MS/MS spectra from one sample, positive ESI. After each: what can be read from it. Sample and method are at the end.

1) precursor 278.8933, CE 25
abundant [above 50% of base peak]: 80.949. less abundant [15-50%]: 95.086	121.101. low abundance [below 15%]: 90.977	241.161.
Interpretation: Likely inorganic or metal-containing ion. This scan alone may not settle the call. The spectrum may be mixed. Retention time: 3.8 min.

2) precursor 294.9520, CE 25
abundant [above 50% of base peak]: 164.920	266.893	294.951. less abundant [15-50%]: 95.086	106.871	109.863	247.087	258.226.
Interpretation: Likely inorganic or metal-containing ion. This scan alone may not settle the call. The spectrum may be mixed. Retention time: 3.8 min.

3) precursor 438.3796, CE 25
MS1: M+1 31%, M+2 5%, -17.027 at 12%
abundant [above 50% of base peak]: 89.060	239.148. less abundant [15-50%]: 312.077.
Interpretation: The ion is C23H52NO6+. This scan alone may not settle the call. Retention time: 3.8 min.

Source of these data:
Source: Homo sapiens
Mass spectrometer: Thermo Q Exactive Orbitrap
This injection: material: renal cancer cells; genotype: STBD1 knockdown (shSTBD1); extract: methanol-chloroform lipid extraction; method: positive ion mode; medium: DMEM with 10% fetal bovine serum; strain: RCC4
Title: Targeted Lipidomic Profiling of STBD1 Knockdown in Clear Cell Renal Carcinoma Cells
